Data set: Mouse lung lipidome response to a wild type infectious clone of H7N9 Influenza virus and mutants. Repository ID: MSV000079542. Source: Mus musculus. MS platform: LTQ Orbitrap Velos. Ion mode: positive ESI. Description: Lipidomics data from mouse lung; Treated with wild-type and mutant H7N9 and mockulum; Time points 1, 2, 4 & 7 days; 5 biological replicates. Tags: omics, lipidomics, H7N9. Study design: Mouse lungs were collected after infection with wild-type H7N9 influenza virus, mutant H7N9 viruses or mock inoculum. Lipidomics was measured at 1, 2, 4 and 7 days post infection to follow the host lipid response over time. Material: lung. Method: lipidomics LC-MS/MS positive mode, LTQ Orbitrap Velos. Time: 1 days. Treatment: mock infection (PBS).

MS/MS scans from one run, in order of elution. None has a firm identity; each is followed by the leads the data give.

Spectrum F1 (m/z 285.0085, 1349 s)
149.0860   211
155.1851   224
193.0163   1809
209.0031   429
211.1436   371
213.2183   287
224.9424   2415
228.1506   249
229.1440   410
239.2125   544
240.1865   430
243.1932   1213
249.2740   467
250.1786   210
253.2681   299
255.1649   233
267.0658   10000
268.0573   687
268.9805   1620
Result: Reads as inorganic or metal-containing ion. This scan alone may not settle the call.

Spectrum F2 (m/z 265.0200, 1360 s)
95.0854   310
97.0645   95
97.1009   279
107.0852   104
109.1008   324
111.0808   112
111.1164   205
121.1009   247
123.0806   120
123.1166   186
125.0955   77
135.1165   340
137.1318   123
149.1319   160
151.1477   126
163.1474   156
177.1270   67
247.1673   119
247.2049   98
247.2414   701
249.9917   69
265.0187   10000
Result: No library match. No confident formula.

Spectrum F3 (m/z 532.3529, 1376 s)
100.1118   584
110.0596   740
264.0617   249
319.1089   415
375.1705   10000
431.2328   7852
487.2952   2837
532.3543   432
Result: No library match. Formula candidates: C31H51NO4P+, score 0.54. Top candidate: [M+H]+ of C31H50NO4P. Assuming C31H51NO4P+: fragments: 487.2952 C29H44O4P+, 431.2328 C25H36O4P+, 375.1705 C21H28O4P+, 319.1089 C17H20O4P+, 110.0596 C6H8NO+, 100.1118 C6H14N+. Neutral losses: C2H7N to 487.2952.

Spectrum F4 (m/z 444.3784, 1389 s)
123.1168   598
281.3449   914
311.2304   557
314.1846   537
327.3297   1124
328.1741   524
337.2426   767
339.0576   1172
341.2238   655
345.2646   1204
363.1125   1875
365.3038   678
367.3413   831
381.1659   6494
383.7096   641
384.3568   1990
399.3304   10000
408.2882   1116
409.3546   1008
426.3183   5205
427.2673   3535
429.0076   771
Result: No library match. No confident formula. Neutral losses: C2H4O2 to 384.3568. Low-mass fragments fit 123.1168 C9H15+.

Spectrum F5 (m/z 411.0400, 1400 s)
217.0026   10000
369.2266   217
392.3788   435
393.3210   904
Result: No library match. Formula candidates: C16H19BrF3O4+, score 0.95. Top candidate: [M+H]+ of C16H18BrF3O4.

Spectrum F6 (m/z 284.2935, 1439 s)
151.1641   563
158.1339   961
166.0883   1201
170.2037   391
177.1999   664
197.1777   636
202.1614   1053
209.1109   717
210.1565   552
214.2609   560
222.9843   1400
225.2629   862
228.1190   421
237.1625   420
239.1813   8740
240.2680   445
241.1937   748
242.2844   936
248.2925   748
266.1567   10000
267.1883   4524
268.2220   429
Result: Best ion formula, uncertain: C18H38NO+. Some main peaks are unassigned, so the spectrum may be mixed.

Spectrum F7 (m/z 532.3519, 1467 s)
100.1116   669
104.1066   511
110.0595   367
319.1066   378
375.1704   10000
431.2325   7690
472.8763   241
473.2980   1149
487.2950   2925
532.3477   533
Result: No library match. Formula candidates: C31H51NO4P+, score 0.77. Top candidate: [M+H]+ of C31H50NO4P. Assuming C31H51NO4P+: fragment formulas: 487.2950 C29H44O4P+, 431.2325 C25H36O4P+, 375.1704 C21H28O4P+, 104.1066 C5H14NO+, 100.1116 C6H14N+. Neutral losses: C2H7N to 487.2950.

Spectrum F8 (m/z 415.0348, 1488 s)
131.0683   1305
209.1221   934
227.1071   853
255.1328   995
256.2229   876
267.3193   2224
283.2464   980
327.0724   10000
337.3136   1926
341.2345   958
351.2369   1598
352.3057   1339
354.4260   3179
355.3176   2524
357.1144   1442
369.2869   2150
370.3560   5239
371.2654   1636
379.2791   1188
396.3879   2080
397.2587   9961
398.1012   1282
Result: Reads as inorganic or metal-containing ion. This scan alone may not settle the call.

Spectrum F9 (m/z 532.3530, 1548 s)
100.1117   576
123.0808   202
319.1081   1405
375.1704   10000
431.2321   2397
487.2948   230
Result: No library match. Formula candidates: C31H51NO4P+, score 0.12. Low-mass fragments fit 100.1117 C6H14N+.

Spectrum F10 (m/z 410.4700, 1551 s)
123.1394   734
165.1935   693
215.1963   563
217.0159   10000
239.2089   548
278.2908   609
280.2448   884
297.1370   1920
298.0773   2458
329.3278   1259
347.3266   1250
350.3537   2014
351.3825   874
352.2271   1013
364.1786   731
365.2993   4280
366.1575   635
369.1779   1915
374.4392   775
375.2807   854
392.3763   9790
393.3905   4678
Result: Best ion formula, uncertain: C28H60N+. Some main peaks are unassigned, so the spectrum may be mixed.

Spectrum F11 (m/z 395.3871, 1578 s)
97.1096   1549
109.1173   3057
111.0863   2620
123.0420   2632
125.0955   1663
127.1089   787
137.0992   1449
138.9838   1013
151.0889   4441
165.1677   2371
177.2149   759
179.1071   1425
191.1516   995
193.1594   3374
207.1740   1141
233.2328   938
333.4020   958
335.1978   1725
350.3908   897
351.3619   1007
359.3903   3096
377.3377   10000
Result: Best ion formula, uncertain: C26H51O2+. This scan alone may not settle the call. Some main peaks are unassigned, so the spectrum may be mixed.

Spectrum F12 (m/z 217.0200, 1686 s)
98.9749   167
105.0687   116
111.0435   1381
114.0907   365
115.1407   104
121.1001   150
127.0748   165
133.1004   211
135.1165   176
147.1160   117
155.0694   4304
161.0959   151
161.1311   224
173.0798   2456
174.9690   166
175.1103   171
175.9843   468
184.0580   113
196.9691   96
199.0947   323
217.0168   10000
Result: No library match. No confident formula.

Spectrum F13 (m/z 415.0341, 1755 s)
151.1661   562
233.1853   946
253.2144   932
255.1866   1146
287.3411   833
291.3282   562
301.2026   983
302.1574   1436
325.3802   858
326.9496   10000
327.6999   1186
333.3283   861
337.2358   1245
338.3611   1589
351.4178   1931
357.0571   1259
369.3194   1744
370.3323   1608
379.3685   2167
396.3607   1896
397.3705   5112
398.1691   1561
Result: Reads as inorganic or metal-containing ion. This scan alone may not settle the call.

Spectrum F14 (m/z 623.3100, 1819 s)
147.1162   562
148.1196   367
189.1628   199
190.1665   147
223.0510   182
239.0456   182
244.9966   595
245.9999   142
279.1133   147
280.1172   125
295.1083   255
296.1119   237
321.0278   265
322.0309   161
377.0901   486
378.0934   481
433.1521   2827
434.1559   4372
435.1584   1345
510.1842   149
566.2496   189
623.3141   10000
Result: Best ion formula, uncertain: C33H51O7P2+. What was isolated is the M+2 isotope of that ion.

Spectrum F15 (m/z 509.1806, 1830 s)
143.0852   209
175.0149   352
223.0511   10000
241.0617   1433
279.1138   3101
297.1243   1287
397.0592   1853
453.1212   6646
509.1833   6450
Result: Reads as metal adduct ion.

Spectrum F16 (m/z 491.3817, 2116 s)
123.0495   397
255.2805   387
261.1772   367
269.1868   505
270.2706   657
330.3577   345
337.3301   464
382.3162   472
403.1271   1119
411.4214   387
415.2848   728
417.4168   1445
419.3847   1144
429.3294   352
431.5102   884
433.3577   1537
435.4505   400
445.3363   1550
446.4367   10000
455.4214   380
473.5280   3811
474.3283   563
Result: Best ion formula, uncertain: C29H51N2O4+. This scan alone may not settle the call. Some main peaks are unassigned, so the spectrum may be mixed.

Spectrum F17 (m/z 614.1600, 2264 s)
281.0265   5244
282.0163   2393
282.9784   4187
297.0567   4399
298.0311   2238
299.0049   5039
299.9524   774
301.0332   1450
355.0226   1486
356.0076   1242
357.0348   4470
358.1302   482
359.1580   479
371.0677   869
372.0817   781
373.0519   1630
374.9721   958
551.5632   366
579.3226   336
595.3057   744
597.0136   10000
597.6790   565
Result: Reads as siloxane background ion. This scan alone may not settle the call.

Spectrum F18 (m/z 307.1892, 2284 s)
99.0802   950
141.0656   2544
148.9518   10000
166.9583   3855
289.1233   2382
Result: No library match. No confident formula. Low-mass fragments fit 99.0802 C6H11O+.

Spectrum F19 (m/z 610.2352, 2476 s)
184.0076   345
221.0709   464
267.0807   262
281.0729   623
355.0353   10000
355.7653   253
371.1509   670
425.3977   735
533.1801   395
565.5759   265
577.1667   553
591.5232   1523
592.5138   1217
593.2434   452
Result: Reads as siloxane background ion. This scan alone may not settle the call.

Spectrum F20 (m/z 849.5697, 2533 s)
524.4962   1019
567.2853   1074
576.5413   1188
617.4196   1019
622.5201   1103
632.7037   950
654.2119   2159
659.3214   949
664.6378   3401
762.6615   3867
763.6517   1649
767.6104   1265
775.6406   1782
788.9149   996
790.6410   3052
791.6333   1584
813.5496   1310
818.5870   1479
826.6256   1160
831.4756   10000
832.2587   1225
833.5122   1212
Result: Best ion formula, uncertain: C47H82N2O9P+. This ion alone may not settle the call. Some main peaks are unassigned, so the spectrum may be mixed.

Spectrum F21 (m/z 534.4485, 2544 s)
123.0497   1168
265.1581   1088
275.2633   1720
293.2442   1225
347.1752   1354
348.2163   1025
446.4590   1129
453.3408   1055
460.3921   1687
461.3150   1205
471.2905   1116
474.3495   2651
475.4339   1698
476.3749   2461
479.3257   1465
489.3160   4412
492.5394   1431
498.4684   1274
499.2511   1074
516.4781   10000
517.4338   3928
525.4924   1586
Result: Best ion formula, uncertain: C33H60NO4+. This scan alone may not settle the call. Some main peaks are unassigned, so the spectrum may be mixed.

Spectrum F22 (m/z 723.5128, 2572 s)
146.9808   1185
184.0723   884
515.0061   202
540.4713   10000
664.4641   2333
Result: Best ion formula, uncertain: C38H76O10P+. This ion alone may not settle the call.
